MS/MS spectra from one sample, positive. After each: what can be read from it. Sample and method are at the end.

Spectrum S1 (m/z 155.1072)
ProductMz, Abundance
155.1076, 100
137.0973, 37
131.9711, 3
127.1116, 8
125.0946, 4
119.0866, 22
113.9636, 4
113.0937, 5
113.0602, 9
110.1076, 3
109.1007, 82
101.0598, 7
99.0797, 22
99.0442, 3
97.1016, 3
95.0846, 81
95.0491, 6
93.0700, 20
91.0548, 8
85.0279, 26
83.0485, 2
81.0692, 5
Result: Likely formula C9H14O2 ([M+H]+, ion C9H15O2+). Class: Lactones. This scan alone may not settle the call. Confidence 0.92. tR 3.2 min.
Peak formulas, by exact mass: m/z 81.0692 C6H9+; m/z 85.0279 C4H5O2+; m/z 91.0548 C7H7+; m/z 93.0700 C7H9+; m/z 95.0491 C6H7O+; m/z 95.0846 C7H11+; m/z 99.0797 C6H11O+; m/z 101.0598 C5H9O2+; m/z 109.1007 C8H13+; m/z 113.0602 C6H9O2+; m/z 119.0866 C9H11+; m/z 127.1116 C8H15O+; m/z 155.1076 precursor
Structure candidates for C9H14O2 [M+H]+, most likely first: Octahydrocoumarin, trans-(-)-, O=C1CCC2CCCCC2O1: 0.30; 5-pent-1-enyloxolan-2-one, CCCC=CC1CCC(=O)O1: 0.16; 5-(3-methylbut-1-enyl)oxolan-2-one, CC(C)C=CC1CCC(=O)O1: 0.04; 5-(2,2-dimethylcyclopropyl)oxolan-2-one, CC1(C)CC1C1CCC(=O)O1: 0.03; other: 0.47

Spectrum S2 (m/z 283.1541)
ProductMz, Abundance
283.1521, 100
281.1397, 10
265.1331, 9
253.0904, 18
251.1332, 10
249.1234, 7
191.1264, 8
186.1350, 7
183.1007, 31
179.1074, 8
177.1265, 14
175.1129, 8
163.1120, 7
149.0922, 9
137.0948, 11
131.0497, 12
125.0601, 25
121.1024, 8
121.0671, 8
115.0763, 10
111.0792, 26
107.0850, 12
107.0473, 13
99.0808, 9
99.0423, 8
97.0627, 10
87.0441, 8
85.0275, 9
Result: Losses from the precursor: C6H10O4 to 137.0948. Small ions: 163.1120 C11H15O+, 149.0922 C5H13N2O3+, 125.0601 C7H9O2+, 107.0850 C8H11+, 99.0808 C6H11O+, 87.0441 C4H7O2+. Formula: undetermined. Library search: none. tR 3.0 min.

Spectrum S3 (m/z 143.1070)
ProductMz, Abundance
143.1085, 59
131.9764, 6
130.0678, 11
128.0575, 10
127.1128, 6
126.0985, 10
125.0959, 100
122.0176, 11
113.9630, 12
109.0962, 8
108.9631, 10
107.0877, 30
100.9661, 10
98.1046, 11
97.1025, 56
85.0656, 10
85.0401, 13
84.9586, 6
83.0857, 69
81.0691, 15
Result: Losses from the precursor: H2O to 125.0959, C2H4O2 to 83.0857. Small ions: 85.0401 C3H5N2O+, 83.0857 C6H11+. Formula: undetermined. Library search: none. tR 3.1 min.

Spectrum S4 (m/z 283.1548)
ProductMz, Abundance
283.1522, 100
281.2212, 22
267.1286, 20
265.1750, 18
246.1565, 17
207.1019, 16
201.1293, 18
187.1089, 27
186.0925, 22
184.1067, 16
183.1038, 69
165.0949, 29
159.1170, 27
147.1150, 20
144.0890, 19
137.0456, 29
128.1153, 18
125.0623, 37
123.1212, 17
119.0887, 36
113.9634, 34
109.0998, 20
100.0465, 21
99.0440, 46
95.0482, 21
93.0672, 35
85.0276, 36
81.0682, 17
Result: Small ions: 159.1170 C12H15+, 137.0456 C5H5N4O+, 99.0440 C5H7O2+. Formula: undetermined. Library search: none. tR 3.0 min.

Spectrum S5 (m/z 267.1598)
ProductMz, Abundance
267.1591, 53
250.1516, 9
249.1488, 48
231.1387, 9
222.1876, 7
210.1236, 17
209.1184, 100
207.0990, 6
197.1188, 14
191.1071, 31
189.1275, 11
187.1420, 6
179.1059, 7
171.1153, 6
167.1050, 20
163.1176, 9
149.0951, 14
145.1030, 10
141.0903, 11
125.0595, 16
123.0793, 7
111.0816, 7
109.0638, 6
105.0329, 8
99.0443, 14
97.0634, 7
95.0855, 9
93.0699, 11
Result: Likely formula C15H22O4 ([M+H]+, ion C15H23O4+). Confidence 0.80. tR 3.0 min.
Peak formulas, by exact mass: m/z 93.0699 C7H9+; m/z 95.0855 C7H11+; m/z 99.0443 C5H7O2+; m/z 105.0329 C7H5O+; m/z 111.0816 C7H11O+; m/z 125.0595 C7H9O2+; m/z 141.0903 C8H13O2+; m/z 189.1275 C13H17O+; m/z 191.1071 C12H15O2+; m/z 209.1184 C12H17O3+; m/z 231.1387 C15H19O2+; m/z 249.1488 C15H21O3+; m/z 267.1591 precursor

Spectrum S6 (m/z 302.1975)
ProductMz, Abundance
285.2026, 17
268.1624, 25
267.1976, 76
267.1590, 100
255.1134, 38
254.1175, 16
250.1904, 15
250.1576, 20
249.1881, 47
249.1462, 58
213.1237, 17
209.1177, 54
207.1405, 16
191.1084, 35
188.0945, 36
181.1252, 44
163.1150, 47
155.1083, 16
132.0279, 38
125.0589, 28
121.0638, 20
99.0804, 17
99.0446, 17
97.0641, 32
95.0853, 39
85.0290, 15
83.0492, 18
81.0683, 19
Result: Ion formula probably C15H28NO5+. tR 3.0 min.

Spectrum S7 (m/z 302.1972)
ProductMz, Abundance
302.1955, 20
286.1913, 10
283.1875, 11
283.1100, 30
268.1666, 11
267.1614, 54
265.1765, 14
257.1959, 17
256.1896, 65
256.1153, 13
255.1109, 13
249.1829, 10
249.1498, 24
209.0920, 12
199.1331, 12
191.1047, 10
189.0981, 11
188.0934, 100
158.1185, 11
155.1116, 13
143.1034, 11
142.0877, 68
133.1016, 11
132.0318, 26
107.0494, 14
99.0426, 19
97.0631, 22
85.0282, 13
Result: The ion is C15H28NO5+. This scan alone may not settle the call. tR 3.1 min.

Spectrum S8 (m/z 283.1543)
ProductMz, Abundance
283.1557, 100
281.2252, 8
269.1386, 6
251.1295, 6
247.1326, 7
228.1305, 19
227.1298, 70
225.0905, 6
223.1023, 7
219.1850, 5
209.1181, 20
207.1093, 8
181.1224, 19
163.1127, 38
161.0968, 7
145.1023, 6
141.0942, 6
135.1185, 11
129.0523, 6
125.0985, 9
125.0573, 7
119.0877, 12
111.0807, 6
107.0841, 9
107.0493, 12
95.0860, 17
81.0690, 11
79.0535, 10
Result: Ion formula probably C15H23O5+. tR 3.1 min.

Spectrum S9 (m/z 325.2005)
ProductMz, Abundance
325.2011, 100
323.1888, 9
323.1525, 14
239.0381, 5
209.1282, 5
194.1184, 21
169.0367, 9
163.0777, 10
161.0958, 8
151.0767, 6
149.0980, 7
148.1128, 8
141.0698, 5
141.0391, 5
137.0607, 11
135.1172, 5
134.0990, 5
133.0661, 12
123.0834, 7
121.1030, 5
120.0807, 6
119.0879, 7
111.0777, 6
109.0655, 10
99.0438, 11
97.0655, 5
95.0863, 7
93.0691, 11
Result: Small ions: 148.1128 C10H14N+, 135.1172 C10H15+, 120.0807 C8H10N+, 109.0655 C7H9O+, 99.0438 C5H7O2+, 97.0655 C6H9O+, 95.0863 C7H11+. Commonly read as 120.0807 (phenylalanine immonium), though other structures fit. Formula: undetermined. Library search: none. tR 3.0 min.

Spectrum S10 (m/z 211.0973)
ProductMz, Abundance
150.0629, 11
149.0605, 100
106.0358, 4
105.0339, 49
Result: Tentatively 2-(2-Hydroxyethoxy)ethyl benzoate, O=C(OCCOCCO)c1ccccc1 (C11H14O4, [M+H]+). Class: Benzene and substituted derivatives. This scan alone may not settle the call. Confidence 0.60. tR 3.3 min.
Peak formulas, by exact mass: m/z 105.0339 C7H5O+; m/z 149.0605 C9H9O2+
Structure candidates for C11H14O4 [M+H]+, most likely first: 2-(2-Hydroxyethoxy)ethyl benzoate, O=C(OCCOCCO)c1ccccc1: 0.60; other: 0.40

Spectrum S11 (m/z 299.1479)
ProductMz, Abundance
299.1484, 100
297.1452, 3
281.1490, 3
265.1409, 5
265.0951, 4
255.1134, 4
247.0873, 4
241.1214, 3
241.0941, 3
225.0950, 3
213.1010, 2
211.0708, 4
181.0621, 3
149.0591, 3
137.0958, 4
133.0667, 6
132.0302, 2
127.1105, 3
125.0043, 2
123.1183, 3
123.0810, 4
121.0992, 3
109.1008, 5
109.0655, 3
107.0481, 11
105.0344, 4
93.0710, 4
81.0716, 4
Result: The ion is C13H24NaO6+. This ion alone may not settle the call. tR 3.2 min.

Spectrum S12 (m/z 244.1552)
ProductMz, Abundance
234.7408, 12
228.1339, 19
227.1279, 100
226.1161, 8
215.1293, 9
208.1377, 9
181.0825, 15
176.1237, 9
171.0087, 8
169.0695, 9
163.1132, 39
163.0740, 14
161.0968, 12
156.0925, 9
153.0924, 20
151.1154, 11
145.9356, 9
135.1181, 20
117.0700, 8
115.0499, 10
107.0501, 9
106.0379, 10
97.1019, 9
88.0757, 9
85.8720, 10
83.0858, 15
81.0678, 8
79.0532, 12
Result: The ion is C12H22NO4+. tR 3.3 min.

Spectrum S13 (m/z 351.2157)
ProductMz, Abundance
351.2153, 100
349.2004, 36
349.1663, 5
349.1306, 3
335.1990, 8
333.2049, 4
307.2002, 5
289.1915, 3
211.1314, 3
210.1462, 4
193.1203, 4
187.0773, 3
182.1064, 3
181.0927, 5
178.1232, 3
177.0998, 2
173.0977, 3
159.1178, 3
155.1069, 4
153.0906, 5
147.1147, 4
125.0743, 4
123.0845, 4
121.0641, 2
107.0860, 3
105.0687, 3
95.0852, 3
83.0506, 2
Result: Ion formula probably C18H32NaO5+. This scan alone may not settle the call. tR 3.3 min.

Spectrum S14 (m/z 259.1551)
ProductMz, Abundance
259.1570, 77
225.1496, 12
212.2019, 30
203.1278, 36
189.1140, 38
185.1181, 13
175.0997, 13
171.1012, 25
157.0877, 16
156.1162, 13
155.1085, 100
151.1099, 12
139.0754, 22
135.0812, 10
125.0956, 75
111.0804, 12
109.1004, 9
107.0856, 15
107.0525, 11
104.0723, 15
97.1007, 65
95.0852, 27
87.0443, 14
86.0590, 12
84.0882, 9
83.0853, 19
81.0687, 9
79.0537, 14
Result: Losses from the precursor: C6H10O5 to 97.1007. Small ions: 111.0804 C7H11O+, 107.0856 C8H11+, 97.1007 C7H13+, 95.0852 C7H11+, 87.0443 C4H7O2+, 83.0853 C6H11+, 79.0537 C6H7+. Formula: undetermined. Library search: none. tR 3.2 min.

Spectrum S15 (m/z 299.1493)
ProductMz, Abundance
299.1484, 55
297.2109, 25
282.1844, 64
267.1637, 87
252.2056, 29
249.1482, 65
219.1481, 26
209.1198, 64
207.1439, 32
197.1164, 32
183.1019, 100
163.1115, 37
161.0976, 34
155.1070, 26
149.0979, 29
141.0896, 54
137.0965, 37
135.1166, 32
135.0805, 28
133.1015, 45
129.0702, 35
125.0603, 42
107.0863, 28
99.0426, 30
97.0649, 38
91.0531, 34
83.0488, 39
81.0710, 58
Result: Losses from the precursor: C6H10O5 to 137.0965. Small ions: 155.1070 C9H15O2+, 137.0965 C9H13O+, 135.1166 C10H15+, 135.0805 C9H11O+, 133.1015 C10H13+, 125.0603 C7H9O2+, 107.0863 C8H11+, 97.0649 C6H9O+. Formula: undetermined. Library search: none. tR 3.0 min.

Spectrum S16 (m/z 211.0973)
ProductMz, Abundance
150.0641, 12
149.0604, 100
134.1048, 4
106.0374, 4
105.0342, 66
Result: Tentatively 2-(2-Hydroxyethoxy)ethyl benzoate, O=C(OCCOCCO)c1ccccc1 (C11H14O4, [M+H]+). Class: Benzene and substituted derivatives. This scan alone may not settle the call. Confidence 0.60. tR 3.2 min.
Peak formulas, by exact mass: m/z 105.0342 C7H5O+; m/z 149.0604 C9H9O2+
Structure candidates for C11H14O4 [M+H]+, most likely first: 2-(2-Hydroxyethoxy)ethyl benzoate, O=C(OCCOCCO)c1ccccc1: 0.60; other: 0.40

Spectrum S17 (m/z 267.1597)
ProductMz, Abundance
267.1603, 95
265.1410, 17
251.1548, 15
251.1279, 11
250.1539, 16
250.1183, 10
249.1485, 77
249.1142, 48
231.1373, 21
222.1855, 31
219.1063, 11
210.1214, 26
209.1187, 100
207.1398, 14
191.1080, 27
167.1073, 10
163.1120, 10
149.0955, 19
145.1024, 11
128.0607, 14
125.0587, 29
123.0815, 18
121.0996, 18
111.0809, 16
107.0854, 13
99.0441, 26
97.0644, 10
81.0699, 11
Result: The ion is C15H23O4+. This scan alone may not settle the call. tR 3.0 min.

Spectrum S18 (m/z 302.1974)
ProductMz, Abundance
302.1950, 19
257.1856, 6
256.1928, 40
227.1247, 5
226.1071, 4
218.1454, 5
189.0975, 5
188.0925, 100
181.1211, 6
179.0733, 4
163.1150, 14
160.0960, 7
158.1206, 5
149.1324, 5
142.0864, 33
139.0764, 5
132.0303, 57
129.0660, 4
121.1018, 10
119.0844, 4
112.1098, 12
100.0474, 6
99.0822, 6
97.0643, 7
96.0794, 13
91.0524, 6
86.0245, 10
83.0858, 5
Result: The ion is C15H28NO5+. This scan alone may not settle the call. tR 3.1 min.

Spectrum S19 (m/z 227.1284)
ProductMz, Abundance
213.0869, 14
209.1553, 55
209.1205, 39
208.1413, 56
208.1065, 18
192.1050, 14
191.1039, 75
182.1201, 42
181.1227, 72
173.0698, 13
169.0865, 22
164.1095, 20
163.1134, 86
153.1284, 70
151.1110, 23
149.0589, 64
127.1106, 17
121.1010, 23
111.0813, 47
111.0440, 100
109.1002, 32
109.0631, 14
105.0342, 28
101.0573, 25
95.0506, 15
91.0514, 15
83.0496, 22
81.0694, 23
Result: The ion is C12H19O4+. tR 3.1 min.

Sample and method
Species: Homo sapiens
Instrument: maXis
Preparation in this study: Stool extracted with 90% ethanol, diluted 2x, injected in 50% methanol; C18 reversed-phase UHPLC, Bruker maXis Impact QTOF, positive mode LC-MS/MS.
Sample metadata: cesarean delivery: No; material: stool; treatment: antibiotic use: <1 month; extract: 90% ethanol; clinical group: rotavirus vaccine responder
Title: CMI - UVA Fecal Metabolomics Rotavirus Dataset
